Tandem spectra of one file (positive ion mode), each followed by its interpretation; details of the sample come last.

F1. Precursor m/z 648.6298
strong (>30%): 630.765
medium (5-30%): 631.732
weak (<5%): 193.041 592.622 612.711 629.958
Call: Best ion formula, uncertain: C42H82NO3+. Much of the strong signal is not assigned to this ion. Eluted at 3806 s.

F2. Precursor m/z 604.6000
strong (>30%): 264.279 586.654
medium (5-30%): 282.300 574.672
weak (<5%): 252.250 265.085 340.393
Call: The ion is C40H78NO2+. A better scan would help confirm this. Much of the strong signal is not assigned to this ion. Eluted at 3807 s.

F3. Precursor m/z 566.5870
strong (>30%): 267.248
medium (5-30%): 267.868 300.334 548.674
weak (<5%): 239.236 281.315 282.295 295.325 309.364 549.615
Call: The ion is C37H76NO2+. A better scan would help confirm this. Much of the strong signal is not assigned to this ion. Eluted at 3808 s.

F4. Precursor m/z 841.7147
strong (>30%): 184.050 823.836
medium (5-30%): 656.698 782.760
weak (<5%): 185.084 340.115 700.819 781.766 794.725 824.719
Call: Lipid SM 44:2;O2 (C49H97N2O6P, [M+H]+); chains and positions are not fixed. A better scan would help confirm this. Eluted at 3812 s.

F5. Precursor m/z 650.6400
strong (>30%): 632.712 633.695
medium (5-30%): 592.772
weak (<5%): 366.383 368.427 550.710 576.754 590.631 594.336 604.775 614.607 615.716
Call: Best ion formula, uncertain: C42H84NO3+. A better scan would help confirm this. Much of the strong signal is not assigned to this ion. Eluted at 3812 s.

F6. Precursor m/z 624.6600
strong (>30%): 624.664 [C41H86NO2+ (precursor)]
weak (<5%): 296.331 [C20H42N+] 312.326 [C20H42NO+] 352.394 [C24H50N+] 368.389 [C24H50NO+] 605.643 606.655 [C41H84NO+] 607.657
Call: Likely formula C41H85NO2 ([M+H]+, ion C41H86NO2+). Eluted at 3816 s.

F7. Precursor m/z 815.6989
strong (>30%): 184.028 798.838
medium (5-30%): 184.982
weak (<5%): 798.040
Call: A weak lead: SM 42:1;O2, C47H95N2O6P, [M+H]+. Eluted at 3819 s.

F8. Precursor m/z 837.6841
strong (>30%): 654.615 778.608 [C44H86NNaO6P+]
medium (5-30%): 146.982 [C2H5NaO4P+] 184.073 837.683 [C47H95N2NaO6P+ (precursor)]
weak (<5%): 614.623 632.633
Call: Likely the lipid SM 42:1;O2 (C47H95N2O6P, [M+Na]+). Eluted at 3820 s.

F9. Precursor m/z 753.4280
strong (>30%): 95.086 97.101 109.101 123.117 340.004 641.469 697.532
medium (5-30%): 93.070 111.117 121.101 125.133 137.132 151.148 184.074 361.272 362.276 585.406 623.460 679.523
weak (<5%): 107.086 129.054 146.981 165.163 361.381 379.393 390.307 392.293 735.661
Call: Fragments with one fitting formula: 151.148 C11H19+, 137.132 C10H17+, 125.133 C9H17+, 123.117 C9H15+, 121.101 C9H13+, 111.117 C8H15+, 109.101 C8H13+, 97.101 C7H13+, 95.086 C7H11+, 93.070 C7H9+. Eluted at 3823 s.

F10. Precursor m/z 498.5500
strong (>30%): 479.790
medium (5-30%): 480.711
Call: Reads as inorganic or metal-containing ion. A better scan would help confirm this. Eluted at 3824 s.

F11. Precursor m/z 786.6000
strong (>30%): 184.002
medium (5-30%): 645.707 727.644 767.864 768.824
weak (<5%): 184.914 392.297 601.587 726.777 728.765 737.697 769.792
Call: Best ion formula, uncertain: C44H85NO8P+. Class: Glycerophospholipids. Eluted at 3826 s.

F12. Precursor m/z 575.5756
strong (>30%): 95.086 [C7H11+] 97.101 [C7H13+] 109.101 [C8H13+] 111.117 [C8H15+] 113.060 [C6H9O2+] 123.117 [C9H15+] 137.096 [C9H13O+] 137.132 [C10H17+] 151.148 [C11H19+] 155.107 [C9H15O2+] 252.268 253.272
medium (5-30%): 121.101 [C9H13+] 123.080 [C8H11O+] 125.132 [C9H17+] 127.075 [C7H11O2+] 141.091 [C8H13O2+] 151.112 [C10H15O+] 165.127 [C11H17O+] 165.164 [C12H21+] 169.122 [C10H17O2+] 179.143 [C12H19O+] 179.179 [C13H23+] 183.138 [C11H19O2+] 193.158 [C13H21O+] 193.195 [C14H25+] 197.153 [C12H21O2+] 557.566 [C39H73O+]
Call: Best ion formula, uncertain: C39H75O2+. Eluted at 3827 s.

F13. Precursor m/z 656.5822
strong (>30%): 439.436
medium (5-30%): 264.300 411.455 [C28H59O+] 467.485 [C31H63O2+] 638.735
weak (<5%): 262.284 440.159 495.530 626.738 637.770
Call: The ion is C39H78NO6+. A better scan would help confirm this. Eluted at 3836 s.

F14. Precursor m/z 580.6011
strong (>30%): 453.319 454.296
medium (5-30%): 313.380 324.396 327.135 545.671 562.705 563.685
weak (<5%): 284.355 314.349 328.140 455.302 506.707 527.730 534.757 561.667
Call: Best ion formula, uncertain: C38H78NO2+. A better scan would help confirm this. Much of the strong signal is not assigned to this ion. Eluted at 3841 s.

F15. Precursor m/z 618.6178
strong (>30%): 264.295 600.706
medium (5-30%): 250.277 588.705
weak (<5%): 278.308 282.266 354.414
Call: The ion is C41H80NO2+. A better scan would help confirm this. Much of the strong signal is not assigned to this ion. Eluted at 3867 s.

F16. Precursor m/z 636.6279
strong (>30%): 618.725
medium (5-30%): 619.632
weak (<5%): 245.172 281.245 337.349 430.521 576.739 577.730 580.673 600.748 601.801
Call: The ion is C41H82NO3+. A better scan would help confirm this. Eluted at 3870 s.

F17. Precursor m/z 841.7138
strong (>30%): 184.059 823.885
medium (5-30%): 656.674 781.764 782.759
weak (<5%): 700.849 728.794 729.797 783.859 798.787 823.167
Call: Best ion formula, uncertain: C49H98N2O6P+. A better scan would help confirm this. Eluted at 3873 s.

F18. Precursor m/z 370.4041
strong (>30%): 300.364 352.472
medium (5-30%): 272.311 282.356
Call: Best ion formula, uncertain: C24H52NO+. A better scan would help confirm this. Eluted at 3878 s.

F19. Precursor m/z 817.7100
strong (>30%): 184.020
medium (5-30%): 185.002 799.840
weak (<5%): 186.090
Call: Best ion formula, uncertain: C47H98N2O6P+. A better scan would help confirm this. Eluted at 3881 s.

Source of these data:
Species: Homo sapiens
MS platform: LTQ Orbitrap Velos
Preparation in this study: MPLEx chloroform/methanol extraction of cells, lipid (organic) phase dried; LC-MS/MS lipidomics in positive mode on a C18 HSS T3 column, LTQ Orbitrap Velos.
Treatment: mock infection (control)
Method: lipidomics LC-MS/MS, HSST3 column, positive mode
Time: 36 h
Material: primary lung fibroblasts
Title: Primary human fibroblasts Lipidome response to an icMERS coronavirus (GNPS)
